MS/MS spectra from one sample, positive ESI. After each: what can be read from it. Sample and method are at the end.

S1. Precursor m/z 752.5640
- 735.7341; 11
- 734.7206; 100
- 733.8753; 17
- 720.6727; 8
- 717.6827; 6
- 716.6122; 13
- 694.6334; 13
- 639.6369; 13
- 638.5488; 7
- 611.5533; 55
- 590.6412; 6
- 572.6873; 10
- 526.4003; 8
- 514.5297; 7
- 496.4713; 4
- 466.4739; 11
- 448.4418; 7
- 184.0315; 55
Ion formula probably C43H78NO9+. Another ion of the same compound would help confirm this. Retention 18.8 min.

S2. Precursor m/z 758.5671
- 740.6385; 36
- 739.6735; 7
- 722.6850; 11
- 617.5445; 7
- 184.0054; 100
Composition C42H81NO8P+; not identified further. This scan alone may not settle the call. Retention 18.8 min.

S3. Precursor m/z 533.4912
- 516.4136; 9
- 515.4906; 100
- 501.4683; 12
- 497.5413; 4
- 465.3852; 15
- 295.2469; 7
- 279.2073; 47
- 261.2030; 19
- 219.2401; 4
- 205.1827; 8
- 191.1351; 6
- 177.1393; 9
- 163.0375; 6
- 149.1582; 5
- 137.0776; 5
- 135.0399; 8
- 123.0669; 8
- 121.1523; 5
Ion formula probably C35H65O3+. This scan alone may not settle the call. Much of the strong signal is not assigned to this ion. Retention 18.9 min.

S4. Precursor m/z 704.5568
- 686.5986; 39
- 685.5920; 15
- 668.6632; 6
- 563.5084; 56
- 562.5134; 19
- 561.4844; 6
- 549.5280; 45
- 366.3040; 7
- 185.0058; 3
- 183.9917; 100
Composition C39H79NO7P+; not identified further. This scan alone may not settle the call. Retention 18.9 min.

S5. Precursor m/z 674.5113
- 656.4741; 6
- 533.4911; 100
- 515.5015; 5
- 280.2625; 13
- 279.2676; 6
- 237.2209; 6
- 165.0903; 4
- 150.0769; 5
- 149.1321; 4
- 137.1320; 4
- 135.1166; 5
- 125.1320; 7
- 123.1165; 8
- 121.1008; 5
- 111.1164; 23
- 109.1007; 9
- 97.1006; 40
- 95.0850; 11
Ion C37H73NO7P+, likely [M+H]+ of C37H72NO7P; structure open. Class: Glycerophospholipids. Retention 19.0 min.
Fragment ions: 533.4911 C35H65O3+; 515.5015 C32H67O4+; 280.2625 C18H34NO+; 279.2676 C19H35O+; 237.2209 C16H29O+; 165.0903 C10H13O2+; 135.1166 C10H15+; 125.1320 C9H17+; 123.1165 C9H15+; 121.1008 C9H13+; 111.1164 C8H15+; 109.1007 C8H13+; 97.1006 C7H13+; 95.0850 C7H11+

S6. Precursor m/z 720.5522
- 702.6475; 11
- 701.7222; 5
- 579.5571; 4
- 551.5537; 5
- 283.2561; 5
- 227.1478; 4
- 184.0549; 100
Ion formula probably C39H79NO8P+. This scan alone may not settle the call. Much of the strong signal is not assigned to this ion. Retention 19.0 min.

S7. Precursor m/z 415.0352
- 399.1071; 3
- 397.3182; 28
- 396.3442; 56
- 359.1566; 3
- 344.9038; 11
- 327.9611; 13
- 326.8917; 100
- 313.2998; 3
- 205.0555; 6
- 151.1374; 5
Reads as inorganic or metal-containing ion. This scan alone may not settle the call. Retention 19.0 min.

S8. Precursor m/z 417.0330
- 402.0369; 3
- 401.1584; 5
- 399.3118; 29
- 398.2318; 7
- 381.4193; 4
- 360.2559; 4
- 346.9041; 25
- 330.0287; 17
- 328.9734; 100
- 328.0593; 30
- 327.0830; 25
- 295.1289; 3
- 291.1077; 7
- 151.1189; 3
Reads as inorganic or metal-containing ion. This scan alone may not settle the call. Retention 19.1 min.

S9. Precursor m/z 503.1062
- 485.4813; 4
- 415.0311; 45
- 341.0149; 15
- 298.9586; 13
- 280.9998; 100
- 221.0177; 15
Reads as siloxane background ion. This scan alone may not settle the call. Retention 19.2 min.

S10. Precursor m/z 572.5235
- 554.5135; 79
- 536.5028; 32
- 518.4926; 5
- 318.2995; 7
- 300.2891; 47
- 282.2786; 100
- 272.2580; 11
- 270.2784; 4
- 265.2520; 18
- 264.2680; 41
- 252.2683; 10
Tentatively the lipid Cer 34:0;O4 (C34H69NO5, [M+H]+). Retention 19.3 min.
Fragment ions: 554.5135 C34H68NO4+; 536.5028 C34H66NO3+; 518.4926 C34H64NO2+; 318.2995 C18H40NO3+; 300.2891 C18H38NO2+; 282.2786 C18H36NO+; 272.2580 C16H34NO2+; 265.2520 C18H33O+; 264.2680 C18H34N+; 252.2683 C17H34N+

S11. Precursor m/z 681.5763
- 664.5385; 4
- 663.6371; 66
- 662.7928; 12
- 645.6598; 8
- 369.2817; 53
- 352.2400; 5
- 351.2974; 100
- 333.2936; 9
Composition C40H77N2O6+; not identified further. This scan alone may not settle the call. Retention 19.3 min.

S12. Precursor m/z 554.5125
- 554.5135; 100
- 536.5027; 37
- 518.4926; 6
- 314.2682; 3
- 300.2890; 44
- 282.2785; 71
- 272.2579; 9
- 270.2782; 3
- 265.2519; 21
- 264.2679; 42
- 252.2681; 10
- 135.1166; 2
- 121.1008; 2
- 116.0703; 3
Tentatively the lipid Cer 34:1;O3 (C34H67NO4, [M+H]+). Retention 19.3 min.
Fragment ions: 554.5135 C34H68NO4+ (precursor); 536.5027 C34H66NO3+; 518.4926 C34H64NO2+; 300.2890 C18H38NO2+; 282.2785 C18H36NO+; 272.2579 C16H34NO2+; 270.2782 C17H36NO+; 265.2519 C18H33O+; 264.2679 C18H34N+; 252.2681 C17H34N+

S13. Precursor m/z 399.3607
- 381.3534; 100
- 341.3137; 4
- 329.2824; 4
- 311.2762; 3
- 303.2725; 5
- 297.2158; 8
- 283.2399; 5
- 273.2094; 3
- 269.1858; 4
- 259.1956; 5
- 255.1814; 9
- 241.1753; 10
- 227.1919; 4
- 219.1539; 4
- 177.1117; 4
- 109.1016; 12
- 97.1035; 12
Ion formula probably C28H47O+. Retention 19.4 min.

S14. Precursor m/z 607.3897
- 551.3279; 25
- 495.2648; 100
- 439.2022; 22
Ion C38H56O4P+, likely [M+H]+ of C38H55O4P; structure open. Class: Organic phosphoric acids and derivatives. Retention 19.4 min.
Ranked candidates for C38H55O4P [M+H]+: CC(C)(C)c1ccc(OP(=O)(Oc2ccc(C(C)(C)C)cc2C(C)(C)C)Oc2ccc(C(C)(C)C)cc2C(C)(C)C)cc1 (in silico) (0.16); (2-tert-butylphenyl) bis(2,4-ditert-butylphenyl) phosphate, CC(C)(C)c1ccc(OP(=O)(Oc2ccccc2C(C)(C)C)Oc2ccc(C(C)(C)C)cc2C(C)(C)C)c(C(C)(C)C)c1 (0.04); none of these (0.80)
Fragment ions: 551.3279 C34H48O4P+; 495.2648 C30H40O4P+; 439.2022 C26H32O4P+

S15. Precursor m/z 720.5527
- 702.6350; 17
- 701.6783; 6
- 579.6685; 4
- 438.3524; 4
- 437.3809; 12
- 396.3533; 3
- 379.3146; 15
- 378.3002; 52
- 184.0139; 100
Composition C39H79NO8P+; not identified further. This scan alone may not settle the call. Retention 19.4 min.

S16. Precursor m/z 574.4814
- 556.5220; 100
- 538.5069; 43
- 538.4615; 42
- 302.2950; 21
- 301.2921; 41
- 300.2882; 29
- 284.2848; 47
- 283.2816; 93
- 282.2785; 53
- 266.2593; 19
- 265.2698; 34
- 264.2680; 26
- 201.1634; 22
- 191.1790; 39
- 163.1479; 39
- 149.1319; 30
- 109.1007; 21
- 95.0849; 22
Ion C36H64NO4+, likely [M+H]+ of C36H63NO4; structure open. Class: Prenol lipids. Retention 19.4 min.
Ranked candidates for C36H63NO4 [M+H]+: CC(CCC(O)C(O)C(O)CNC=O)C1CCC2(C)C1CCC1(C)C2CCC2C3(C)CCCC(C)(C)C3CCC21C (in silico) (0.12); CC(CCC(O)C(O)C(CN)OC=O)C1CCC2(C)C1CCC1(C)C2CCC2C3(C)CCCC(C)(C)C3CCC21C (0.05); none of these (0.83)
Fragment ions: 538.4615 C36H60NO2+; 302.2950 C22H38+•; 300.2882 C18H38NO2+; 282.2785 C18H36NO+; 264.2680 C18H34N+; 201.1634 C15H21+; 191.1790 C14H23+; 163.1479 C12H19+; 149.1319 C11H17+; 109.1007 C8H13+; 95.0849 C7H11+

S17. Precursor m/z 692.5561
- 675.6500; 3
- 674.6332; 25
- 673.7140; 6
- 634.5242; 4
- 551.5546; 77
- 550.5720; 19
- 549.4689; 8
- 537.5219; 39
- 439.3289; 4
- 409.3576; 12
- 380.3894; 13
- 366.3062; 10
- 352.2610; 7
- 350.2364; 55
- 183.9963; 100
Ion formula probably C38H79NO7P+. This scan alone may not settle the call. Retention 19.5 min.
Fragment ions: 537.5219 C35H69O3+; 380.3894 C25H50NO+

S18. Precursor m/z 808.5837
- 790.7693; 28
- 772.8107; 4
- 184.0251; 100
Ion formula probably C46H83NO8P+. Retention 19.5 min.

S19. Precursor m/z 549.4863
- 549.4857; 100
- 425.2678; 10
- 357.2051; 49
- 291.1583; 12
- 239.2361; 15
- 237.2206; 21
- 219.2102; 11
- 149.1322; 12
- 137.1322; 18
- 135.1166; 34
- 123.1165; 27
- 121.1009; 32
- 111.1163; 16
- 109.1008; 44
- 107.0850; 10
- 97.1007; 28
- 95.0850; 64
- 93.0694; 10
Fragments with one fitting formula: 149.1322 C11H17+, 137.1322 C10H17+, 135.1166 C10H15+, 123.1165 C9H15+, 121.1009 C9H13+, 111.1163 C8H15+, 109.1008 C8H13+, 107.0850 C8H11+, 97.1007 C7H13+, 95.0850 C7H11+, 93.0694 C7H9+. Retention 19.5 min.

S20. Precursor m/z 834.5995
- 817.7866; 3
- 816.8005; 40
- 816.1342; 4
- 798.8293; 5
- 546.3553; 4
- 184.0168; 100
Ion formula probably C48H85NO8P+. This scan alone may not settle the call. Retention 19.6 min.

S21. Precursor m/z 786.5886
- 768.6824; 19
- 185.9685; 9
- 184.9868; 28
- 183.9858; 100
Ion formula probably C44H83NO8P+. The selected precursor is its M+2 isotope peak. Retention 19.6 min.

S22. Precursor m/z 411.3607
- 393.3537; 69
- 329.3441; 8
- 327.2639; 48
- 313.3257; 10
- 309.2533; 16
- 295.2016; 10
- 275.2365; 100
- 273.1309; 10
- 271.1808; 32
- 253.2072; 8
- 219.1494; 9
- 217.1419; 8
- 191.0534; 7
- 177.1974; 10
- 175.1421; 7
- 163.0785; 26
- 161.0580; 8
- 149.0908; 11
Ion formula probably C29H47O+. Retention 19.7 min.

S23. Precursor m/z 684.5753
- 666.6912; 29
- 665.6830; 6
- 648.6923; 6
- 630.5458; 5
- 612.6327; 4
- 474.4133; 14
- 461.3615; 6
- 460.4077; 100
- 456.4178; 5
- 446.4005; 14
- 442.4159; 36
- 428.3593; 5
Composition C40H78NO7+; not identified further. This scan alone may not settle the call. Retention 19.7 min.

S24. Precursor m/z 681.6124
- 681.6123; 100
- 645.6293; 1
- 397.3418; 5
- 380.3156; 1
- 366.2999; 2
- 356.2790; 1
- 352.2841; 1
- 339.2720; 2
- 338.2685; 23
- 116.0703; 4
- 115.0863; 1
Ion formula probably C41H81N2O5+. Retention 19.7 min.
Ranked candidates for C41H80N2O5 [M+H]+: CCCCCCCCCCCCCCCCCC(=O)OC(CCCCCCCCC)CCCCCCCC(=O)NC(CCCN)C(=O)O (0.24); CCCCCCCCCCCCCCCCCC(=O)OC(CCCCCCCCCCCCCCC)CC(=O)NC(CCCN)C(=O)O (0.11); 5-amino-2-(9-hexadecanoyloxyicosanoylamino)pentanoic acid, CCCCCCCCCCCCCCCC(=O)OC(CCCCCCCCCCC)CCCCCCCC(=O)NC(CCCN)C(=O)O (0.06); none of these (0.59)
Fragment ions: 681.6123 C41H81N2O5+ (precursor); 397.3418 C23H45N2O3+; 380.3156 C23H42NO3+; 366.2999 C22H40NO3+; 356.2790 C20H38NO4+; 338.2685 C20H36NO3+; 116.0703 C5H10NO2+

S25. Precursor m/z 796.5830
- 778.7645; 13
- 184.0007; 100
Ion formula probably C45H83NO8P+. Retention 19.8 min.
Fragment ions: 184.0007 C3H7NO6P+

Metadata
Source given for the study: soil microbial community
Mass spectrometer: LTQ Orbitrap Velos Pro
Preparation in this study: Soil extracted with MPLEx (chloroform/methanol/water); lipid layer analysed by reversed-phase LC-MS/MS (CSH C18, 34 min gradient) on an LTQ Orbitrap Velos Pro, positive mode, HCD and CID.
Run details: method: LC-MS/MS positive mode, reversed-phase lipidomics; time: 180 min after wet-up; material: arid grassland soil; treatment: rewetting with water to 19% gravimetric water
Data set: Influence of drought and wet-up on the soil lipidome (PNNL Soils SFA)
Keywords: soil lipidomics, drought, wet-up
MassIVE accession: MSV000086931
